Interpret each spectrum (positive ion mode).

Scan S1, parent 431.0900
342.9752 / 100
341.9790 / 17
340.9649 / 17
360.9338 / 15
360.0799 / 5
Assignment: Reads as inorganic or metal-containing ion. RT 16.2 min.

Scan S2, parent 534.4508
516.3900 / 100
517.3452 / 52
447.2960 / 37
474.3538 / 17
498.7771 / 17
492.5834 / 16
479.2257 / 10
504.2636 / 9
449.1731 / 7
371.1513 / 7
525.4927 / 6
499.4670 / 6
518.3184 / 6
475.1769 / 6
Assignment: Ion formula probably C33H60NO4+. A better scan would help confirm this. Some main peaks are unassigned, so the spectrum may be mixed. RT 15.7 min.

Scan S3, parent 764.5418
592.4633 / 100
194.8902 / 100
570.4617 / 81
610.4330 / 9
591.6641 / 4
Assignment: Ion formula probably C40H79NO10P+. A better scan would help confirm this. RT 16.0 min.

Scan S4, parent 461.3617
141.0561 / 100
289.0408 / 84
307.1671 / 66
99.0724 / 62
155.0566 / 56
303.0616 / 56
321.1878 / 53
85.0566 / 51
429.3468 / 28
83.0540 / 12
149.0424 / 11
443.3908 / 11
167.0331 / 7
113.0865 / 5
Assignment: Ion formula probably C29H49O4+. A better scan would help confirm this. Some main peaks are unassigned, so the spectrum may be mixed. RT 16.0 min.

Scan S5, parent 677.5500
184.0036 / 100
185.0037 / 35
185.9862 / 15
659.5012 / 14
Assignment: Ion formula probably C37H76N2O6P+. What was isolated is the M+2 isotope of that ion. RT 15.9 min.

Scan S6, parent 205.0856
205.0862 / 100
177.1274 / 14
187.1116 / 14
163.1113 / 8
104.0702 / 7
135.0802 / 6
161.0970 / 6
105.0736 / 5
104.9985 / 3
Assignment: Ion formula probably C12H13O3+. RT 15.8 min.

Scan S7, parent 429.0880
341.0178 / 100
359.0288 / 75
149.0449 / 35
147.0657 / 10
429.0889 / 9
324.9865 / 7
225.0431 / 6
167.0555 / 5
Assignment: Reads as siloxane background ion. RT 16.2 min.

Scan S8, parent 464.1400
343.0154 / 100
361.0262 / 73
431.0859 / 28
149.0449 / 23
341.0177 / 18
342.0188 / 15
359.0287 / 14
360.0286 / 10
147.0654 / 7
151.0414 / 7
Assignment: Tentative formulas, best first: C18H26NO13+ 0.11. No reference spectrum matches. RT 16.2 min.

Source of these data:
Instrument: LTQ Velos ETD
Method: LC-MS/MS lipidomics positive mode
Run type: pooled QC
Data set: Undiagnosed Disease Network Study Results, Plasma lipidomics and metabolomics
